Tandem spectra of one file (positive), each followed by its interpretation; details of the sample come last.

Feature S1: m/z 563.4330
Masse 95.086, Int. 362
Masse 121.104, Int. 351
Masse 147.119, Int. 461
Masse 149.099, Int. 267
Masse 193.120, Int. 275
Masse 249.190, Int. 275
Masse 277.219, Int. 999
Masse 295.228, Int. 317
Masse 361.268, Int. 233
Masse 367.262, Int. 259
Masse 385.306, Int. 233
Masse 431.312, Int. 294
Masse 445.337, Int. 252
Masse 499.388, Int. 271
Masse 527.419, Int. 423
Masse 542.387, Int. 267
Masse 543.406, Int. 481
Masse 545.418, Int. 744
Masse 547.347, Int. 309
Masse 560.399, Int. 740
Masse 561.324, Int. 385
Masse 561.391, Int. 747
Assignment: Ion formula probably C34H59O6+. It comes off at 9.0 min.

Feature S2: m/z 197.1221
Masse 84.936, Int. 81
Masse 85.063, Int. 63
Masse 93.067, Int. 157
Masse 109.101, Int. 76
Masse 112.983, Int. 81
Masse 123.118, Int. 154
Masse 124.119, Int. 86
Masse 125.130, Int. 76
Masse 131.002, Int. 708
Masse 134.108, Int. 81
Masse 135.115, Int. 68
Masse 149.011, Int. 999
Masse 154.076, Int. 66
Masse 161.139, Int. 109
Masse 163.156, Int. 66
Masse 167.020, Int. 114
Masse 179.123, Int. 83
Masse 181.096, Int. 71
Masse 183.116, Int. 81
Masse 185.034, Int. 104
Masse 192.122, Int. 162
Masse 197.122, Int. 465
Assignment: Unknown. It comes off at 9.1 min.

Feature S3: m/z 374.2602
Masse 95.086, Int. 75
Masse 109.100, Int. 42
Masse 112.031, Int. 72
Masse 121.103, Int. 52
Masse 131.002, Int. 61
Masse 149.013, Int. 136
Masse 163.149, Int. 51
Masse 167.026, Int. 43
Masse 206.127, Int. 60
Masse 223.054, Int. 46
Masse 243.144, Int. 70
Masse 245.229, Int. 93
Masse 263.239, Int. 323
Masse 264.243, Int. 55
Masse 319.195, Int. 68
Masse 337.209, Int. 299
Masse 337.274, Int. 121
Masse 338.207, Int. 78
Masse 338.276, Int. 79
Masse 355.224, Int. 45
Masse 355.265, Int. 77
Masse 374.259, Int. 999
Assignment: Fragments with one fitting formula: 121.103 C9H13+. It comes off at 9.1 min.

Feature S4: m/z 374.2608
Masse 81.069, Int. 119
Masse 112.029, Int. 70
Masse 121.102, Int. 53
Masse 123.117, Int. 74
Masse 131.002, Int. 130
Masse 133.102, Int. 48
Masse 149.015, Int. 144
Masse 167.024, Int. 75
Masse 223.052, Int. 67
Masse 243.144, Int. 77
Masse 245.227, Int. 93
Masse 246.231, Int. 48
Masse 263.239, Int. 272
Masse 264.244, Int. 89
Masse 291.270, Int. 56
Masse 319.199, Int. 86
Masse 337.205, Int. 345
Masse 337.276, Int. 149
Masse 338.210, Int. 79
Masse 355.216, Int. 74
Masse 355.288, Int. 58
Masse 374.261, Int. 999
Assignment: Fragments with one fitting formula: 133.102 C10H13+. It comes off at 9.0 min.

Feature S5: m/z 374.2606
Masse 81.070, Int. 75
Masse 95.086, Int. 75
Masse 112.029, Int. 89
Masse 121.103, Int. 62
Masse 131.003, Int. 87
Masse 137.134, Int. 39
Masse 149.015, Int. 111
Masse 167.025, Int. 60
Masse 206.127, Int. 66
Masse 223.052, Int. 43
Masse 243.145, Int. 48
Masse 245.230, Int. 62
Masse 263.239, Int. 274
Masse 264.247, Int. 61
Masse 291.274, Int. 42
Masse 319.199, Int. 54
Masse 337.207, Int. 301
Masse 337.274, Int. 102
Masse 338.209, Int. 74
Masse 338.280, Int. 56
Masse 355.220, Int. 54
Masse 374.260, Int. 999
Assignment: Fragments with one fitting formula: 137.134 C10H17+, 121.103 C9H13+, 95.086 C7H11+. It comes off at 9.0 min.

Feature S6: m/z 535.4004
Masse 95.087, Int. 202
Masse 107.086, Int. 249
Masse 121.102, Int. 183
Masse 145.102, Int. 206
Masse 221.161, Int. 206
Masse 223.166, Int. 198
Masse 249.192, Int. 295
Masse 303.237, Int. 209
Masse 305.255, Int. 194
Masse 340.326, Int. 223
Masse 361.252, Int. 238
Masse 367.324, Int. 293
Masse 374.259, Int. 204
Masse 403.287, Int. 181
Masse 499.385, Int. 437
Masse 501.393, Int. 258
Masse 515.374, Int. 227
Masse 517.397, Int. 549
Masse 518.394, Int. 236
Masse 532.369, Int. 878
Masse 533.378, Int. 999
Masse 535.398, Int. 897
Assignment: Fragments with one fitting formula: 107.086 C8H11+, 95.087 C7H11+. It comes off at 9.0 min.

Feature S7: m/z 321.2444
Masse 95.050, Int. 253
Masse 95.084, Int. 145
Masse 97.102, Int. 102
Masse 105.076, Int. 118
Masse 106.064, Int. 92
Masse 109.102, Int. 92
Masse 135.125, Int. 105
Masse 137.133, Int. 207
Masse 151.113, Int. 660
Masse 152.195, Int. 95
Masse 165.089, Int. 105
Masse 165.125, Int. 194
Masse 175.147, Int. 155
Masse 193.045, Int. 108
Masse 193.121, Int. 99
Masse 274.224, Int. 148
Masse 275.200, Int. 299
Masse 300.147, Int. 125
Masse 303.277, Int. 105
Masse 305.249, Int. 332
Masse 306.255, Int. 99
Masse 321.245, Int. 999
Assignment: Composition C20H33O3+; not identified further. It comes off at 9.0 min.

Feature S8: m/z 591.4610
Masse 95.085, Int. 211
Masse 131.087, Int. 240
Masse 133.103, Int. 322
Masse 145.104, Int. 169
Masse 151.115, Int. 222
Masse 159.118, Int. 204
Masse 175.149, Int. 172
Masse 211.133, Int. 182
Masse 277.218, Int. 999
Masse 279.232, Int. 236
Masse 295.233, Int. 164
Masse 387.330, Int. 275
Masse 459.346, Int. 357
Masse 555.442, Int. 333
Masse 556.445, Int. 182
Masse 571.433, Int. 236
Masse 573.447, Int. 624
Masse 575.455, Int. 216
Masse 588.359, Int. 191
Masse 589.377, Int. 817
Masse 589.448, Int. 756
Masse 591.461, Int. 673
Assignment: Composition C36H63O6+; not identified further. A better scan would help confirm this. Estimated probability 0.92. It comes off at 9.2 min.
Peak assignments: 95.085: C7H11+; 131.087: C10H11+; 133.103: C10H13+; 159.118: C12H15+; 175.149: C13H19+; 211.133: C12H19O3+; 277.218: C18H29O2+; 279.232: C18H31O2+; 387.330: C26H43O2+; 459.346: C29H47O4+; 555.442: C36H59O4+ (2 H2O lost); 591.461: C36H63O6+ (precursor)

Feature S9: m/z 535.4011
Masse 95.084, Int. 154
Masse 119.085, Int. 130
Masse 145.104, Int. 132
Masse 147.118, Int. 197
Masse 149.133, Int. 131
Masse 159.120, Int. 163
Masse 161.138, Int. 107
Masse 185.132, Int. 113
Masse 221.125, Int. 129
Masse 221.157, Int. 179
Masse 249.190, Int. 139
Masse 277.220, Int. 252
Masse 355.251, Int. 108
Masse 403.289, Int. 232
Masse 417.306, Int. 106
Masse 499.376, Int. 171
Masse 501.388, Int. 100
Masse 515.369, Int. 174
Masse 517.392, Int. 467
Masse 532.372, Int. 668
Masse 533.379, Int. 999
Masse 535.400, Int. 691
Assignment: Neutral losses: H2O to 517.392. Fragments with one fitting formula: 149.133 C11H17+, 147.118 C11H15+. It comes off at 9.1 min.

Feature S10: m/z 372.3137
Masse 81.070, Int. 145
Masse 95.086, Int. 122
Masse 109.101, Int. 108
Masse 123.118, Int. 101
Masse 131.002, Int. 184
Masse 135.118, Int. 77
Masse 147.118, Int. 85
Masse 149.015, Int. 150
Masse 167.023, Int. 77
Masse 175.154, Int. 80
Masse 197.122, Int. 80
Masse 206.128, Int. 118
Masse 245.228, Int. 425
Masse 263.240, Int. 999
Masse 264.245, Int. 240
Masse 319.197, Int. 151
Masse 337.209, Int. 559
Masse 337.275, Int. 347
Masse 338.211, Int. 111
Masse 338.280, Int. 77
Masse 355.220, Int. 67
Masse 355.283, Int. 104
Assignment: Ion C21H42NO4+, likely [M+NH4]+ of C21H38O4; structure open. Estimated probability 0.97. It comes off at 9.1 min.
Peak assignments: 81.070: C6H9+; 95.086: C7H11+; 109.101: C8H13+; 123.118: C9H15+; 135.118: C10H15+; 147.118: C11H15+; 245.228: C18H29+; 263.240: C18H31O+; 337.275: C21H37O3+ (H2O + NH3 lost); 355.283: C21H39O4+ (NH3 lost)

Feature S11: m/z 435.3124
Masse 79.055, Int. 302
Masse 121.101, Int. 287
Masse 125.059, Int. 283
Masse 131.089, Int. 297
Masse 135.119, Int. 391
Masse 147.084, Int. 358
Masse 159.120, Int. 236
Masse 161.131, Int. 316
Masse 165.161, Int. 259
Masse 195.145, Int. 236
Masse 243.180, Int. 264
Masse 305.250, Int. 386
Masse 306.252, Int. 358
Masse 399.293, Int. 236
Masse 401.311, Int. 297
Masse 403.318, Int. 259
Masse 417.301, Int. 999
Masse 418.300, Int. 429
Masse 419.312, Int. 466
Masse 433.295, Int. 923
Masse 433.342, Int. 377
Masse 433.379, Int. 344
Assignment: Neutral losses: H2O to 417.301, 2 H2O to 399.293. Fragments with one fitting formula: 135.119 C10H15+, 79.055 C6H7+. It comes off at 9.0 min.

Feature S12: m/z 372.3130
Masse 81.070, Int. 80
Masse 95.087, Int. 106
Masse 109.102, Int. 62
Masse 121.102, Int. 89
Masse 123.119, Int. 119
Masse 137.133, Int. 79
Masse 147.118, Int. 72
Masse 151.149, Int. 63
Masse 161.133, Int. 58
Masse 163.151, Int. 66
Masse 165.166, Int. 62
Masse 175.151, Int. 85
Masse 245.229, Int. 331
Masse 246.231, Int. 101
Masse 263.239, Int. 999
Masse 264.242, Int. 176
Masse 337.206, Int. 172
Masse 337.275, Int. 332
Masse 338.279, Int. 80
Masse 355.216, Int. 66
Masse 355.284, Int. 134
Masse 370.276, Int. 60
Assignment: Ion C21H42NO4+, likely [M+NH4]+ of C21H38O4; structure open. Estimated probability 0.97. It comes off at 9.1 min.
Peak assignments: 81.070: C6H9+; 95.087: C7H11+; 109.102: C8H13+; 121.102: C9H13+; 123.119: C9H15+; 137.133: C10H17+; 147.118: C11H15+; 151.149: C11H19+; 161.133: C12H17+; 165.166: C12H21+; 245.229: C18H29+; 263.239: C18H31O+; 337.275: C21H37O3+ (H2O + NH3 lost); 355.284: C21H39O4+ (NH3 lost)

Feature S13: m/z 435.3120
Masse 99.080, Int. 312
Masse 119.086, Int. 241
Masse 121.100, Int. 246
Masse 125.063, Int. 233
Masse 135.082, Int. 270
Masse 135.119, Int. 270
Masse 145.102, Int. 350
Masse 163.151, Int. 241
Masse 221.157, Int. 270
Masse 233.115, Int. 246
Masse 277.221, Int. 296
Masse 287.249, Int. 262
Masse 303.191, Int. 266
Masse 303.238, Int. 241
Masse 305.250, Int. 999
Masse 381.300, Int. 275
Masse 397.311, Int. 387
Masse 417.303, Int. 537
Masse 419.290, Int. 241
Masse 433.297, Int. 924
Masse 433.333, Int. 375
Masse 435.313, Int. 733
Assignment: Ion formula probably C26H43O5+. It comes off at 9.0 min.

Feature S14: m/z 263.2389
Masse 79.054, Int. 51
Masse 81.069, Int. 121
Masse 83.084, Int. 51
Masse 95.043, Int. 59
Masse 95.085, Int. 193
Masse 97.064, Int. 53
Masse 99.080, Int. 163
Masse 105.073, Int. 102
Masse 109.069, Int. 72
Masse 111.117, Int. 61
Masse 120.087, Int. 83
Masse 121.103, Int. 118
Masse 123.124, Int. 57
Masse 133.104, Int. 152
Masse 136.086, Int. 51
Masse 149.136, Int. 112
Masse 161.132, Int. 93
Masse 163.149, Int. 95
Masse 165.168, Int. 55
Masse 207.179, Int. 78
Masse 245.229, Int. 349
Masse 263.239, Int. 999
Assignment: Composition C18H31O+; not identified further. May be an in-source fragment. It comes off at 9.0 min.

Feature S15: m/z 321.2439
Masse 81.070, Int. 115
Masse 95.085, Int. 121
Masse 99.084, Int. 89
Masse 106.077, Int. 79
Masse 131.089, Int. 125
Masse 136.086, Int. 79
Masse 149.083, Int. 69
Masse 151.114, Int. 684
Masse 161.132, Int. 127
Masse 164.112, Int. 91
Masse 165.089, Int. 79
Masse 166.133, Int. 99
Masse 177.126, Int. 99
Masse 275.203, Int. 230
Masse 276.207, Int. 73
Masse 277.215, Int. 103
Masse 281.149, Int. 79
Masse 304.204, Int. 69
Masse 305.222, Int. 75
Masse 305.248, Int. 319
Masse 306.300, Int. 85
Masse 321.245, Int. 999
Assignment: Ion formula probably C20H33O3+. It comes off at 9.0 min.

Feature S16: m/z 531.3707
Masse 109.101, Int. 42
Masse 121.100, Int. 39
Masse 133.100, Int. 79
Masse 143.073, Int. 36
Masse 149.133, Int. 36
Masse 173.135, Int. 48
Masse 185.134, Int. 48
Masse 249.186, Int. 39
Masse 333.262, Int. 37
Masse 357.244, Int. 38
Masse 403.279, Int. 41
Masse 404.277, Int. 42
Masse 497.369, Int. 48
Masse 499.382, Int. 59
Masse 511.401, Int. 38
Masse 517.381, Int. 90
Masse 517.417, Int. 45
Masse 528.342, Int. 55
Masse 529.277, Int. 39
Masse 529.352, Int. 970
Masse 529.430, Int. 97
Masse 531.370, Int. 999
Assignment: Ion formula probably C30H52NaO6+. A better scan would help confirm this. It comes off at 9.1 min.

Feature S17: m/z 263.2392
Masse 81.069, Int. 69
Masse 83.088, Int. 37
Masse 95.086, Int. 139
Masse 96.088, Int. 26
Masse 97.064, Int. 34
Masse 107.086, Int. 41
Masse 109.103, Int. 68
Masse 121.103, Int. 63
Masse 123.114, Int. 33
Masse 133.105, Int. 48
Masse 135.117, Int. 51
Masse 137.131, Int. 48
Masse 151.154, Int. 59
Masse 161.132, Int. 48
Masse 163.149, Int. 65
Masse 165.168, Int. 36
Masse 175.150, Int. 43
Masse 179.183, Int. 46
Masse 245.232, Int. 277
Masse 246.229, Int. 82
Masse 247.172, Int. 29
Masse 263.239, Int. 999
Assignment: Ion formula probably C18H31O+. A better scan would help confirm this. It comes off at 9.2 min.

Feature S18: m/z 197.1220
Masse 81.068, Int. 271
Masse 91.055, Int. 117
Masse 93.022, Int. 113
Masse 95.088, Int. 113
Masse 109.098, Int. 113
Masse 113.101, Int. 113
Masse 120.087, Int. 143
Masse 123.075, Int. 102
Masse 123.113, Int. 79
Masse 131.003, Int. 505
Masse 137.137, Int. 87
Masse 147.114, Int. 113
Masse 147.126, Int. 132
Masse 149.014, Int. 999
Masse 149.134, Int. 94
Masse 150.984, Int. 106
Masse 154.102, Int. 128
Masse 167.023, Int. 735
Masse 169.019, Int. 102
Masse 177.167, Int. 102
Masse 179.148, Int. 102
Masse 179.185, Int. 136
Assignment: No confident match or formula. It comes off at 9.0 min.

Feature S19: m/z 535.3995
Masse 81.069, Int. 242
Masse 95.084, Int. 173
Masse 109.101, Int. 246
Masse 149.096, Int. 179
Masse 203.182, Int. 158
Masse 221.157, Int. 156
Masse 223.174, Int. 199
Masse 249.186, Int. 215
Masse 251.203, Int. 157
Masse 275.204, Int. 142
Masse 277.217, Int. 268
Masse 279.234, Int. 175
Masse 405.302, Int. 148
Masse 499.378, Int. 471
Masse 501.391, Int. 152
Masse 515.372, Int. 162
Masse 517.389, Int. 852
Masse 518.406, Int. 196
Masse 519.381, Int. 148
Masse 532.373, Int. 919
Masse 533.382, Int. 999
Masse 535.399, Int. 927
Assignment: Candidate ion formulas, none certain: C30H56NaO6+, score 0.62. Top candidate: [M+Na]+ of C30H56O6. Assuming C30H56NaO6+: fragment formulas: 517.389 C30H54NaO5+, 405.302 C23H42NaO4+, 279.234 C18H31O2+, 275.204 C18H27O2+, 251.203 C16H27O2+, 249.186 C16H25O2+, 221.157 C14H21O2+, 203.182 C15H23+, 109.101 C8H13+. Neutral losses: H2O to 517.389, 2 H2O to 499.378. It comes off at 9.1 min.

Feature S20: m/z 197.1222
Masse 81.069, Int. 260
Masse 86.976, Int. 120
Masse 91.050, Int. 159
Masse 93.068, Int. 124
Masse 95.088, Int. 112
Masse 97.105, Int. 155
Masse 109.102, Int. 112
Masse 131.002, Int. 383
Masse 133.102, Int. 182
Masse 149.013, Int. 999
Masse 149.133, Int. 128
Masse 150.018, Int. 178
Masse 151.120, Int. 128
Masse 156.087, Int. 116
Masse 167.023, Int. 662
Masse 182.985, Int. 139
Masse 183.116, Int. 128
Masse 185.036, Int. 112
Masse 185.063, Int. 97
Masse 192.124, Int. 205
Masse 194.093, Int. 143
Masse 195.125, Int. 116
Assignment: Unknown. It comes off at 9.1 min.

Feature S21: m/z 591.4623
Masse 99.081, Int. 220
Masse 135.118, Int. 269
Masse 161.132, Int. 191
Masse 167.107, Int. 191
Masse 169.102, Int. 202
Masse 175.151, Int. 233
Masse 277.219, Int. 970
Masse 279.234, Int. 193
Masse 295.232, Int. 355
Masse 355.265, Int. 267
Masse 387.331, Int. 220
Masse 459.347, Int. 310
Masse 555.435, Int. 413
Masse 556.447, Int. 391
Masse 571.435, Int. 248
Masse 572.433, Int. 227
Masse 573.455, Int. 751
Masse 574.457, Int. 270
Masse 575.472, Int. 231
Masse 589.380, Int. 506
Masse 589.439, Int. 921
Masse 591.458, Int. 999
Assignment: Neutral losses: H2O to 573.455. Fragments with one fitting formula: 135.118 C10H15+. It comes off at 9.2 min.

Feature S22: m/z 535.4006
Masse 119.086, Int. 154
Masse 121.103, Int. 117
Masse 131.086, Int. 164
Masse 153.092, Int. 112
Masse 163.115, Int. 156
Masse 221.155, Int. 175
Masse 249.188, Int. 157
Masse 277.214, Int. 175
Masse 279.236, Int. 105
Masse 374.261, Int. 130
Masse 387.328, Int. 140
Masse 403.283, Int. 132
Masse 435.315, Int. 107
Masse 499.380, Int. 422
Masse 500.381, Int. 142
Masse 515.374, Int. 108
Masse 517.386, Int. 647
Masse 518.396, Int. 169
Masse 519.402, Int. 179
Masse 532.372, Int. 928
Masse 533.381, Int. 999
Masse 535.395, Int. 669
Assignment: Neutral losses: 2 H2O to 499.380. Fragments with one fitting formula: 121.103 C9H13+. It comes off at 9.1 min.

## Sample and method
Organism or sample type: Mus musculus
Instrument: maXis
Study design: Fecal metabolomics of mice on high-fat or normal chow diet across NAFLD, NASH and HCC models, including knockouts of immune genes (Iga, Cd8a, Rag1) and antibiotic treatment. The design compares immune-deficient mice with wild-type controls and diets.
Strain: C57Bl/6
Health: obese, CD8KO
Genotype: Cd8a knockout
Method: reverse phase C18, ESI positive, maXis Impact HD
Extract: ethanol-water (9:1)
Material: feces
Time: 6 months
Treatment: high-fat diet
Antibiotics: none
Title: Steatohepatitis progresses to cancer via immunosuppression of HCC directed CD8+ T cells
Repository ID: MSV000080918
